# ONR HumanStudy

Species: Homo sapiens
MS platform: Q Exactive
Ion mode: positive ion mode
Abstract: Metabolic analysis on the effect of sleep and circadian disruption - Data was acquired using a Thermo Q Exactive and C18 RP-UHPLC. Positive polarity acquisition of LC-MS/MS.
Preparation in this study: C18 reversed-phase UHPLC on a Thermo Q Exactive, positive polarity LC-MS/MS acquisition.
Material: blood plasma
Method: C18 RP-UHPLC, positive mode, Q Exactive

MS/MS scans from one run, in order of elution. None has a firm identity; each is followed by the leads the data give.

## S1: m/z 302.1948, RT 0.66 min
62.0604   7 (C2H8NO+); 81.0697   6 (C6H9+); 84.0807   4; 102.0913   100 (C5H12NO+); 103.0945   7; 112.0992   4; 123.1167   25 (C9H15+); 128.1068   4; 261.0536   4; 302.1949   62 (precursor)
-> Tentatively CC1(C)CC(OC(=O)CCC(=O)O)CC(C)(C)N1CCO (C15H27NO5, [M+H]+).
Structure candidates for C15H27NO5 [M+H]+, most likely first: CC1(C)CC(OC(=O)CCC(=O)O)CC(C)(C)N1CCO (0.65); CC1(C)CC(O)CC(C)(C)N1CCOC(=O)CCC(=O)O (0.05); CCON1C(C)(C)CC(OC(=O)CCC(=O)O)CC1(C)C (0.04); CC(O)N1C(C)(C)CC(OC(=O)CCC(=O)O)CC1(C)C (0.03); none of these (0.23)

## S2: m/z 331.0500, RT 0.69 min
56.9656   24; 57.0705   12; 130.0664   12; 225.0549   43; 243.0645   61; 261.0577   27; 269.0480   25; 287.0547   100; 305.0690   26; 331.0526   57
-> Reads as calcium adduct ion (CaC15H15O6+). This scan alone may not settle the call.

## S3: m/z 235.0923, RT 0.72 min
56.0499   24 (C3H6N+); 102.0549   100 (C4H8NO2+ from *CCNCC(=O)O); 132.0657   30 (C5H10NO3+); 160.0604   39 (C6H10NO4+ from *CCN(CC(=O)O)CC(=O)O); 183.9121   11; 189.0874   19 (C7H13N2O4+ (loss of CH2O2)); 201.9227   11; 213.9227   44; 217.0820   16 (C8H13N2O5+ (loss of H2O)); 235.0923   29 (precursor)
-> Likely Ethylenediaminetriacetic acid, O=C(O)CNCCN(CC(=O)O)CC(=O)O (C8H14N2O6, [M+H]+). Likely class: Carboxylic acids and derivatives.
Structure candidates for C8H14N2O6 [M+H]+, most likely first: Ethylenediaminetriacetic acid, O=C(O)CNCCN(CC(=O)O)CC(=O)O (0.72); none of these (0.28)
